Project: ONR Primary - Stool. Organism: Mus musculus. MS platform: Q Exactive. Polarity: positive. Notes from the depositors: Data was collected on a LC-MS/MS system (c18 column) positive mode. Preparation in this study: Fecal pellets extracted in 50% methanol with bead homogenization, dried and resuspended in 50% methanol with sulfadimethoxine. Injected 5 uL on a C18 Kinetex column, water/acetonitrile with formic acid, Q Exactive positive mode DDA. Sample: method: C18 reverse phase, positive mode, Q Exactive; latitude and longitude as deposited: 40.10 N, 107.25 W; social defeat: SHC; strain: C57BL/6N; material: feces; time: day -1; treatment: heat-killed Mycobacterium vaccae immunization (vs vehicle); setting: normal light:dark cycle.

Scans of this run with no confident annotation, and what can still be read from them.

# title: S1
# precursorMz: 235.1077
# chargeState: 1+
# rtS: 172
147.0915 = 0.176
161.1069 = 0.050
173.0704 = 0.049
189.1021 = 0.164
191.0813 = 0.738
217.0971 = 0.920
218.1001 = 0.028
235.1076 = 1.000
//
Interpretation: [M+H]+ of C12H14N2O3; best candidate, uncertain: 4-(2-hydroxyethyl)-6,7-dimethyl-1H-quinoxaline-2,3-dione, Cc1cc2[nH]c(=O)c(=O)n(CCO)c2cc1C. Confidence 0.56.
Candidates for C12H14N2O3 [M+H]+, with the chance of each: 4-(2-hydroxyethyl)-6,7-dimethyl-1H-quinoxaline-2,3-dione, Cc1cc2[nH]c(=O)c(=O)n(CCO)c2cc1C (0.56) | other (0.44)
Fragment ions: 147.0915 C9H11N2+ | 161.1069 C10H13N2+ | 173.0704 C10H9N2O+ | 189.1021 C11H13N2O+ | 191.0813 C10H11N2O2+ | 217.0971 C12H13N2O2+ | 235.1076 precursor

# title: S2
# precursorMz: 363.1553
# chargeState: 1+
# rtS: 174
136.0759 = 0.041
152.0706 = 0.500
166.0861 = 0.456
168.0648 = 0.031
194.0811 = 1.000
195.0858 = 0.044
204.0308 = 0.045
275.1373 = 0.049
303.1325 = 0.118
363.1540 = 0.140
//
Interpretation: Ion formula probably C18H23N2O6+. Confidence 0.50.
Fragment ions: 136.0759 C8H10NO+ | 152.0706 C8H10NO2+ | 166.0861 C9H12NO2+ | 194.0811 C10H12NO3+ | 303.1325 C16H19N2O4+ | 363.1540 precursor

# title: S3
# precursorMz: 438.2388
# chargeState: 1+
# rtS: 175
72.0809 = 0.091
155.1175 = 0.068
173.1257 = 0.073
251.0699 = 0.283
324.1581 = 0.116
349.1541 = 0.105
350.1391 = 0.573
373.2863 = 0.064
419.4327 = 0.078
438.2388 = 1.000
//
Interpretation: Likely formula C25H31N3O4 ([M+H]+, ion C25H32N3O4+). Confidence 0.90.
Fragment ions: 72.0809 C4H10N+ | 155.1175 C8H15N2O+ | 251.0699 C16H11O3+ | 324.1581 C20H22NO3+ | 349.1541 C21H21N2O3+ | 350.1391 C21H20NO4+ | 438.2388 precursor

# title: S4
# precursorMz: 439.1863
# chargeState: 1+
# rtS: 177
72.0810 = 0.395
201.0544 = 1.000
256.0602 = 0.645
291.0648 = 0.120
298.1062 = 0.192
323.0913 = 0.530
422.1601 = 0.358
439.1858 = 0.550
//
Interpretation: Likely formula C24H26N2O6 ([M+H]+, ion C24H27N2O6+). Confidence 0.87.
Fragment ions: 72.0810 C4H10N+ | 201.0544 C12H9O3+ | 256.0602 C14H10NO4+ | 291.0648 C18H11O4+ | 298.1062 C17H16NO4+ | 323.0913 C19H15O5+ | 422.1601 C24H24NO6+ | 439.1858 precursor

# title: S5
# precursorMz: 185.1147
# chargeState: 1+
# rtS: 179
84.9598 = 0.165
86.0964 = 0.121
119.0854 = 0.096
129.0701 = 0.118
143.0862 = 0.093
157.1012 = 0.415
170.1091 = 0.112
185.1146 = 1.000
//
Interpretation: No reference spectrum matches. Formula: undetermined.

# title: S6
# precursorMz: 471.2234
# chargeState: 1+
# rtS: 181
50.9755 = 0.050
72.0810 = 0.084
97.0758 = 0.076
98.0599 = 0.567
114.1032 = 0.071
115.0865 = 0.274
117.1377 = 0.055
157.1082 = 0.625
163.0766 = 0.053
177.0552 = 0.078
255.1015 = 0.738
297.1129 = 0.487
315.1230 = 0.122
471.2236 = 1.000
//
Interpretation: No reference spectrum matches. Formula candidates: C24H31N4O6+ (88% of fragment height). By mass alone: 157.1082 C6H13N4O+, 115.0865 C5H11N2O+, 98.0599 C5H8NO+, 97.0758 C5H9N2+, 72.0810 C4H10N+.

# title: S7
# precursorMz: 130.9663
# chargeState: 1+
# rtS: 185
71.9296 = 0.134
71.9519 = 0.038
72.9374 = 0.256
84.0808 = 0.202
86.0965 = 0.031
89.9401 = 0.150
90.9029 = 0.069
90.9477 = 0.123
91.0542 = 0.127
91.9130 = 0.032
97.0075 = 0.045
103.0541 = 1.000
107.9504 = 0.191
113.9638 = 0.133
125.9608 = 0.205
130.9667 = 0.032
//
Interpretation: Likely inorganic or metal-containing ion. Confidence 0.80.

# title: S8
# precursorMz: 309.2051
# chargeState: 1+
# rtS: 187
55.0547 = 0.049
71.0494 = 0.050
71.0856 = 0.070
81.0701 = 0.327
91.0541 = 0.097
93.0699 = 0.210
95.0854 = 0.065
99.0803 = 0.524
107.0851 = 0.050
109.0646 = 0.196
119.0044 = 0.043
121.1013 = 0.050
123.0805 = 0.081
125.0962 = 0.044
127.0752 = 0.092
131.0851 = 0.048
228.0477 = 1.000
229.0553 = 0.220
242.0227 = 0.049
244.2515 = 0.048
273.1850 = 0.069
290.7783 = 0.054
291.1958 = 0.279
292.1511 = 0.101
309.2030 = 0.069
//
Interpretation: Ion formula probably C18H29O4+. Confidence 0.70.
Fragment ions: 55.0547 C4H7+ | 71.0494 C4H7O+ | 71.0856 C5H11+ | 81.0701 C6H9+ | 91.0541 C7H7+ | 93.0699 C7H9+ | 95.0854 C7H11+ | 99.0803 C6H11O+ | 107.0851 C8H11+ | 109.0646 C7H9O+ | 121.1013 C9H13+ | 123.0805 C8H11O+ | 125.0962 C8H13O+ | 127.0752 C7H11O2+ | 131.0851 C10H11+ | 273.1850 C18H25O2+ | 291.1958 C18H27O3+ | 309.2030 precursor

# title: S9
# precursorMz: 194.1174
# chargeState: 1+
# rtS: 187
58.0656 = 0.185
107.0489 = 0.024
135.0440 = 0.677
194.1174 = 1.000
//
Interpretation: [M]+ of C11H16NO2; best candidate, uncertain: (4-carboxyphenyl)methyl-trimethylazanium, C[N+](C)(C)Cc1ccc(C(=O)O)cc1. Confidence 0.58.
Candidates for C11H16NO2 [M]+, with the chance of each: (4-carboxyphenyl)methyl-trimethylazanium, C[N+](C)(C)Cc1ccc(C(=O)O)cc1 (0.58) | (3-carboxyphenyl)methyl-trimethylazanium, C[N+](C)(C)Cc1cccc(C(=O)O)c1 (0.06) | other (0.36)
Fragment ions: 58.0656 C3H8N+ | 135.0440 C8H7O2+ | 194.1174 precursor

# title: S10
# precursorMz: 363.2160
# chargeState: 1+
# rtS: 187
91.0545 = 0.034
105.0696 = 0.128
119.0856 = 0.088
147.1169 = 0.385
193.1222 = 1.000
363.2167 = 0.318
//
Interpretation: Likely formula C21H30O5 ([M+H]+, ion C21H31O5+). Confidence 0.72.
Fragment ions: 105.0696 C8H9+ | 119.0856 C9H11+ | 147.1169 C11H15+ | 193.1222 C12H17O2+ | 363.2167 precursor

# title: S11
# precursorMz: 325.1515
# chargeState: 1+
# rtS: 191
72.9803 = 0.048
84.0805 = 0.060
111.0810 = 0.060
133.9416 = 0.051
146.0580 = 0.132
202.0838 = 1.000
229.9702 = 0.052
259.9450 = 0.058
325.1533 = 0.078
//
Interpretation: Composition C17H22N2NaO3+; not identified further. A better scan would help confirm this. Confidence 0.91.
Fragment ions: 84.0805 C5H10N+ | 111.0810 C7H11O+ | 146.0580 C7H9NNaO+ | 202.0838 C10H13NNaO2+ | 325.1533 precursor

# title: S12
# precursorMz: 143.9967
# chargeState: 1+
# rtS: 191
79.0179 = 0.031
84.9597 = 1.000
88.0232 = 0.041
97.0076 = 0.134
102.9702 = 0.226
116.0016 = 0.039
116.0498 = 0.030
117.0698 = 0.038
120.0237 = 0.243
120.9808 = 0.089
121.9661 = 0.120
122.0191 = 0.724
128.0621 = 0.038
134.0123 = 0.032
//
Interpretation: Likely inorganic or metal-containing ion. A better scan would help confirm this. Confidence 0.78.

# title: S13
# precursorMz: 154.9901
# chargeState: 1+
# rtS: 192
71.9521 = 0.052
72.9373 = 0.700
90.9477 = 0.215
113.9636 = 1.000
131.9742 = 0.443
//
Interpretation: Likely inorganic or metal-containing ion. Confidence 0.80.

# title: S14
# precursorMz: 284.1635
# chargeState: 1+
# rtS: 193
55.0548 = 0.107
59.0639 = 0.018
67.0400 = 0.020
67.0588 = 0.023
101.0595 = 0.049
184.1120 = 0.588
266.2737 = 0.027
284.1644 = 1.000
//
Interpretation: Likely formula C18H21NO2 ([M+H]+, ion C18H22NO2+). Confidence 0.89.
Fragment ions: 55.0548 C4H7+ | 101.0595 C5H9O2+ | 184.1120 C13H14N+ | 284.1644 precursor

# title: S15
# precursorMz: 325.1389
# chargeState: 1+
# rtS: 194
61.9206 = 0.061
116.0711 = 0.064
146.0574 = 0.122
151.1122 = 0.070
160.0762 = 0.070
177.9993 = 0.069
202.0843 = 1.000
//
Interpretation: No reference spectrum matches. Formula candidates: C15H21N2O6+ (81% of fragment height). If right, neutral C15H20N2O6, [M+H]+. Under C15H21N2O6+: assigned ions: 160.0762 C10H10NO+, 151.1122 C10H15O+, 116.0711 C5H10NO2+.

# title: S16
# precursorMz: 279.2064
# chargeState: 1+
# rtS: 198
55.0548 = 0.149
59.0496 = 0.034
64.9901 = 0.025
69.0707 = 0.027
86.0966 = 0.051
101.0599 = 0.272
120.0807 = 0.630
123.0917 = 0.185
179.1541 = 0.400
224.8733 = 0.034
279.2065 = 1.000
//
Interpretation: Ion formula probably C16H27N2O2+. Confidence 0.84.
Fragment ions: 55.0548 C4H7+ | 59.0496 C3H7O+ | 69.0707 C5H9+ | 86.0966 C5H12N+ | 101.0599 C5H9O2+ | 120.0807 C8H10N+ | 123.0917 C7H11N2+ | 179.1541 C11H19N2+ | 279.2065 precursor

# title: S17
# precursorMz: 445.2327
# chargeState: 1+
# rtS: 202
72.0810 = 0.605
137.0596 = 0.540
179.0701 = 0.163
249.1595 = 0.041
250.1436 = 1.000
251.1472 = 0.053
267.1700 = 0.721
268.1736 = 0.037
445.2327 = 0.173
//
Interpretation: [M+H]+ of C24H32N2O6; best candidate, uncertain: JBIR-94, COc1cc(CCC(=O)NCCCCNC(=O)CCc2ccc(O)c(OC)c2)ccc1O. Confidence 0.70.
Candidates for C24H32N2O6 [M+H]+, with the chance of each: JBIR-94, COc1cc(CCC(=O)NCCCCNC(=O)CCc2ccc(O)c(OC)c2)ccc1O (0.70) | other (0.30)
Fragment ions: 72.0810 C4H10N+ | 137.0596 C8H9O2+ | 179.0701 C10H11O3+ | 249.1595 C14H21N2O2+ | 250.1436 C14H20NO3+ | 267.1700 C14H23N2O3+ | 445.2327 precursor

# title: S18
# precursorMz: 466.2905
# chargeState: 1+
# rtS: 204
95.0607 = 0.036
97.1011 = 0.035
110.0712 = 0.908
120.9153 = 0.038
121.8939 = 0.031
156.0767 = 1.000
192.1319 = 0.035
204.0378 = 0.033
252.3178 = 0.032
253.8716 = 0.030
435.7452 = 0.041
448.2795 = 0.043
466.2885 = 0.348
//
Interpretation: Likely formula C24H39N3O6 ([M+H]+, ion C24H40N3O6+). Confidence 0.78.
Fragment ions: 110.0712 C5H8N3+ | 156.0767 C6H10N3O2+ | 448.2795 C24H38N3O5+ | 466.2885 precursor

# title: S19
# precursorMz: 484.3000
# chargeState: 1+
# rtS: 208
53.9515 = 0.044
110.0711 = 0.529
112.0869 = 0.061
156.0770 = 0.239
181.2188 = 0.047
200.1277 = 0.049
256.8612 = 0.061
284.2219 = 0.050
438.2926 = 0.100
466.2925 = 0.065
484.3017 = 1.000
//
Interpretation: Likely formula C24H41N3O7 ([M+H]+, ion C24H42N3O7+). Confidence 0.80.
Candidates for C24H41N3O7 [M+H]+, with the chance of each: CC(CCCCCCCCCC(=O)NC(Cc1cnc[nH]1)C(=O)O)OC1OC(C)C(O)CC1O (in silico) (0.11) | other (0.89)
Fragment ions: 110.0711 C5H8N3+ | 112.0869 C5H10N3+ | 156.0770 C6H10N3O2+ | 200.1277 C10H18NO3+ | 284.2219 C16H30NO3+ | 466.2925 C24H40N3O6+ | 484.3017 precursor
